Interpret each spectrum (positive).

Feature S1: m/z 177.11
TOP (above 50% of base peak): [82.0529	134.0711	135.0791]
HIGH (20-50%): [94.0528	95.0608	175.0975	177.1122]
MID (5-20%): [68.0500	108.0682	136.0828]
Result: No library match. Formula: undetermined. Low-mass fragments fit 95.0608 C5H7N2+, 68.0500 C4H6N+. Elutes at 0.8 min.

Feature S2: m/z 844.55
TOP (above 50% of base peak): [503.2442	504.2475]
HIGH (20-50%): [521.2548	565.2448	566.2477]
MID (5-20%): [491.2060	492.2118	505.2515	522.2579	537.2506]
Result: Best ion formula, uncertain: C53H71N4O5+. Likely class: Tetrapyrroles and derivatives. What was isolated is the M+1 isotope of that ion. Estimated probability 0.73. Elutes at 0.8 min.

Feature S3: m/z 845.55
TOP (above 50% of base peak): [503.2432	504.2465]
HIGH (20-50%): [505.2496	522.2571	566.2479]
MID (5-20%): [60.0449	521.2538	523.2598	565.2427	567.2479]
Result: Best ion formula, uncertain: C53H71N4O5+. What was isolated is the M+2 isotope of that ion. Elutes at 0.8 min.

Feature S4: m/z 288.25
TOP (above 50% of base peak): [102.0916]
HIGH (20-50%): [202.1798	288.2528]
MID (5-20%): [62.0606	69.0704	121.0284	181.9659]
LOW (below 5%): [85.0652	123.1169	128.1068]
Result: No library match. Formula: undetermined. Low-mass fragments fit 69.0704 C5H9+, 62.0606 C2H8NO+. Elutes at 1.4 min.

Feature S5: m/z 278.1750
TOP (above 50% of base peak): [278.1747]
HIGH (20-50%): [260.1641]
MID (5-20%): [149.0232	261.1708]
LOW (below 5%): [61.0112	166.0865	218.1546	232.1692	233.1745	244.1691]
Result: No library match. Formula: undetermined. Elutes at 1.5 min.

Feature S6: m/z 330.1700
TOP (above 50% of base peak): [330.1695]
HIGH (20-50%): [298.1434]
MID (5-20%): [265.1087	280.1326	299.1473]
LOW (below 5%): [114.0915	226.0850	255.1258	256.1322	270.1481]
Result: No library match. Formula: undetermined. Low-mass fragments fit 114.0915 C6H12NO+. Elutes at 1.5 min.

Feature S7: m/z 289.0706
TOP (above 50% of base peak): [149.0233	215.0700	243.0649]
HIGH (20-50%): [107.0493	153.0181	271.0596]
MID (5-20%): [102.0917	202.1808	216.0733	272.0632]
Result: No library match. Formula: undetermined. Low-mass fragments fit 107.0493 C7H7O+, 102.0917 C5H12NO+. Elutes at 1.6 min.

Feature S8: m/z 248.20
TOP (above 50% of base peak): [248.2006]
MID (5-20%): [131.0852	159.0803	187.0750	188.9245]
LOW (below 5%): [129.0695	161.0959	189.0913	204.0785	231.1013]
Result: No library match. Formula: undetermined. Low-mass fragments fit 131.0852 C10H11+. Elutes at 1.6 min.

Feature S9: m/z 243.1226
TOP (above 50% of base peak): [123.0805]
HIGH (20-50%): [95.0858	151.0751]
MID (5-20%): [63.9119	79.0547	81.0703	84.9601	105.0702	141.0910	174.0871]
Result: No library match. Formula: undetermined. Low-mass fragments fit 174.0871 C6H12N3O3+, 123.0805 C8H11O+, 105.0702 C8H9+, 95.0858 C7H11+, 81.0703 C6H9+, 79.0547 C6H7+. Elutes at 1.7 min.

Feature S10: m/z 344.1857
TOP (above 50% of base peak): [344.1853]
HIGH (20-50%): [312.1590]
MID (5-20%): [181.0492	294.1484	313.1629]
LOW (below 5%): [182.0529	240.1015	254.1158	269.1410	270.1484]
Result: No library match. Formula: undetermined. Elutes at 2.0 min.

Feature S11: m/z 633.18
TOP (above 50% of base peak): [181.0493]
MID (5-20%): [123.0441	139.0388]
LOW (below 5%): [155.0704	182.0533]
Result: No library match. Formula: undetermined. Low-mass fragments fit 123.0441 C7H7O2+. Elutes at 2.0 min.

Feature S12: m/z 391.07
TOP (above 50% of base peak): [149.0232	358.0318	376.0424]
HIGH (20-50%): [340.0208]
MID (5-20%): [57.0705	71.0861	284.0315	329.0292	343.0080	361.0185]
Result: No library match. Formula: undetermined. Low-mass fragments fit 71.0861 C5H11+, 57.0705 C4H9+. Elutes at 2.0 min.

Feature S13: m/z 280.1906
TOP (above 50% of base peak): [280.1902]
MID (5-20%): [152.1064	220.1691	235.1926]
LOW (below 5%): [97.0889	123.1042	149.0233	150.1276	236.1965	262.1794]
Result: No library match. Formula: undetermined. Low-mass fragments fit 150.1276 C10H16N+. Elutes at 2.2 min.

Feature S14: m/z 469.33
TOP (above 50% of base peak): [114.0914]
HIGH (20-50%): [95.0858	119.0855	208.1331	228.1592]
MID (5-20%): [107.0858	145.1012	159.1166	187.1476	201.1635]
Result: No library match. Formula: undetermined. Low-mass fragments fit 159.1166 C12H15+, 145.1012 C11H13+, 119.0855 C9H11+, 114.0914 C6H12NO+, 107.0858 C8H11+, 95.0858 C7H11+. Elutes at 2.2 min.

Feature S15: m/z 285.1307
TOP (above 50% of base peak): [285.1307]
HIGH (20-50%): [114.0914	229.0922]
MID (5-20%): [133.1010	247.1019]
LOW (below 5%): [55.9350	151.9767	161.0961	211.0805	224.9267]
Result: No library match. Formula: undetermined. Low-mass fragments fit 114.0914 C6H12NO+. Elutes at 2.3 min.

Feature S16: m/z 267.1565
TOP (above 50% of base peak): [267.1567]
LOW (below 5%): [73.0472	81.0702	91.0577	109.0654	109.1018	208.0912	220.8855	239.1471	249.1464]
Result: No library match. Formula: undetermined. Low-mass fragments fit 109.1018 C8H13+, 81.0702 C6H9+. Elutes at 2.3 min.

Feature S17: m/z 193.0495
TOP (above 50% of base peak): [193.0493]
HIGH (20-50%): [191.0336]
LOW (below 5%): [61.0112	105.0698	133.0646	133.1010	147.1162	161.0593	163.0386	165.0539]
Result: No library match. Formula: undetermined. Low-mass fragments fit 105.0698 C8H9+. Elutes at 2.5 min.

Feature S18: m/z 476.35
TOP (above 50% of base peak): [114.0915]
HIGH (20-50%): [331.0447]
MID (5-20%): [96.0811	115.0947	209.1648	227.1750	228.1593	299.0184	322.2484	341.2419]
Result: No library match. Formula: undetermined. Low-mass fragments fit 114.0915 C6H12NO+, 96.0811 C6H10N+. Elutes at 2.5 min.

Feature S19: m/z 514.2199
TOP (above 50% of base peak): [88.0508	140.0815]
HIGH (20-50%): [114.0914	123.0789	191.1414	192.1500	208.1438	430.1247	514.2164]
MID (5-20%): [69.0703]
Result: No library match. Formula: undetermined. Low-mass fragments fit 140.0815 C6H10N3O+, 114.0914 C6H12NO+, 69.0703 C5H9+. Elutes at 2.7 min.

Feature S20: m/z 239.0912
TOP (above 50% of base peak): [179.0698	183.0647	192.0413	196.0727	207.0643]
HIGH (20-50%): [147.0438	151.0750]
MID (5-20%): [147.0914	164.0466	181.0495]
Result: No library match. Formula: undetermined. Low-mass fragments fit 147.0914 C9H11N2+. Elutes at 2.8 min.

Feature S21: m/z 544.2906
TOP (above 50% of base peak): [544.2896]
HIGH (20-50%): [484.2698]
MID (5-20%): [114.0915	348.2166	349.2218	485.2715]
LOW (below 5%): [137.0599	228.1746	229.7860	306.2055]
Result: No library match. Formula: undetermined. Low-mass fragments fit 114.0915 C6H12NO+. Elutes at 2.9 min.

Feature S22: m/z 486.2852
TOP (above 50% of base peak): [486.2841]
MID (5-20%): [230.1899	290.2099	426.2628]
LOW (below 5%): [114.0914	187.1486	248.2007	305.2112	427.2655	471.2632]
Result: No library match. Formula: undetermined. Low-mass fragments fit 114.0914 C6H12NO+. Elutes at 3.0 min.

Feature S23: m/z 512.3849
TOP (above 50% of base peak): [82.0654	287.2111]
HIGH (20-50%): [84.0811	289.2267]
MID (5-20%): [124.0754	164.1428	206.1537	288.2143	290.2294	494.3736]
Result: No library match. Formula: undetermined. Low-mass fragments fit 84.0811 C5H10N+, 82.0654 C5H8N+. Possible markers: 84.0811 (lysine or pipecolate immonium). Elutes at 3.1 min.

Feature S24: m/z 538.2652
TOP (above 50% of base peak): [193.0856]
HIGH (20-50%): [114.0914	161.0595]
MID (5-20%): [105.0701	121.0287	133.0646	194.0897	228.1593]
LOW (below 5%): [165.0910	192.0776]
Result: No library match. Formula: undetermined. Low-mass fragments fit 114.0914 C6H12NO+, 105.0701 C8H9+. Elutes at 3.1 min.

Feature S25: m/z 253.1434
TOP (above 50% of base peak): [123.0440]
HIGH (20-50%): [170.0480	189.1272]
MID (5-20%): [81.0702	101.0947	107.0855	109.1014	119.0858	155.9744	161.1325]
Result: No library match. Formula: undetermined. Low-mass fragments fit 161.1325 C12H17+, 119.0858 C9H11+, 109.1014 C8H13+, 107.0855 C8H11+, 81.0702 C6H9+. Elutes at 3.2 min.

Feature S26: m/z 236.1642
TOP (above 50% of base peak): [121.0648]
MID (5-20%): [55.9350	122.0681	138.0910	183.9119	201.9226	213.9225]
LOW (below 5%): [71.0861	99.0807	169.9326]
Result: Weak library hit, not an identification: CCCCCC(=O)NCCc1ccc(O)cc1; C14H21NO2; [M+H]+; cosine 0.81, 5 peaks. Formula: undetermined. Low-mass fragments fit 121.0648 C8H9O+. Elutes at 3.2 min.

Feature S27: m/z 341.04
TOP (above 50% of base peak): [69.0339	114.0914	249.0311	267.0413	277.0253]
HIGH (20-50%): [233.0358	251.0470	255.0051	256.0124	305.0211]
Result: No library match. Formula: undetermined. Low-mass fragments fit 114.0914 C6H12NO+, 69.0339 C4H5O+. Elutes at 3.3 min.

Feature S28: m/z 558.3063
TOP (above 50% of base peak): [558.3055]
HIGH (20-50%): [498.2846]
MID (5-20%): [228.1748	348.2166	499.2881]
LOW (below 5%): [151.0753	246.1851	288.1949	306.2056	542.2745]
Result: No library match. Formula: undetermined. Elutes at 3.3 min.

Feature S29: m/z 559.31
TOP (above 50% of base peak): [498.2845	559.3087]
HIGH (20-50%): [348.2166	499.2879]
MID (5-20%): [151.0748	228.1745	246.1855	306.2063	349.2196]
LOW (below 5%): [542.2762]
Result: Ion C31H44NO8+, likely [M+H]+ of C31H43NO8; structure open. Likely class: Prenol lipids. What was isolated is the M+1 isotope of that ion. Estimated probability 0.82. Elutes at 3.3 min.

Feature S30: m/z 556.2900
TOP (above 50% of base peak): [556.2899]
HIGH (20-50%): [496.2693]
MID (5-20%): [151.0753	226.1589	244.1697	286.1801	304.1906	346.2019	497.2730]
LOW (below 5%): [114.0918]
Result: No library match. Formula: undetermined. Low-mass fragments fit 114.0918 C6H12NO+. Elutes at 3.3 min.

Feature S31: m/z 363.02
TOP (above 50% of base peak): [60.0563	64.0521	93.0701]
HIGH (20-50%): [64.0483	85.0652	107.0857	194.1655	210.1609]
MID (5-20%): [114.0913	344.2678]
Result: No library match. Formula: undetermined. Low-mass fragments fit 107.0857 C8H11+, 93.0701 C7H9+, 85.0652 C5H9O+. Elutes at 3.3 min.

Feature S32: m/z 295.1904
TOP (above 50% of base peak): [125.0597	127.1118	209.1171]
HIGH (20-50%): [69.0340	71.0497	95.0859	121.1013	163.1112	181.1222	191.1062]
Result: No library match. Formula: undetermined. Low-mass fragments fit 127.1118 C8H15O+, 125.0597 C7H9O2+, 95.0859 C7H11+, 71.0497 C4H7O+, 69.0340 C4H5O+. Elutes at 3.3 min.

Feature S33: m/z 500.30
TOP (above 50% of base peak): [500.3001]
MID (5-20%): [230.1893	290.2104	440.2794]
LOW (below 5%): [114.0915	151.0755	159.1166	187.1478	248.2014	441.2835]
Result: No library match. Formula: undetermined. Low-mass fragments fit 159.1166 C12H15+, 114.0915 C6H12NO+. Elutes at 3.3 min.

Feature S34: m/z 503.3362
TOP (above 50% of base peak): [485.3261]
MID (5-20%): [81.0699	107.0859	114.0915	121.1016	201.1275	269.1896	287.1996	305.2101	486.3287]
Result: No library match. Formula: undetermined. Low-mass fragments fit 114.0915 C6H12NO+, 107.0859 C8H11+, 81.0699 C6H9+. Elutes at 3.3 min.

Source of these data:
Organism or sample type: Euphorbiaceae
MS platform: Q-Exactive Plus
Preparation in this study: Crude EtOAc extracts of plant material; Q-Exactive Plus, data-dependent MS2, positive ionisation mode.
Extract: ethyl acetate
Setting: New Caledonia
Material: plant crude extract
Method: Q-Exactive Plus, ddMS2, positive mode
Project: New Caledonian Euphorbiaceae part1
Accession: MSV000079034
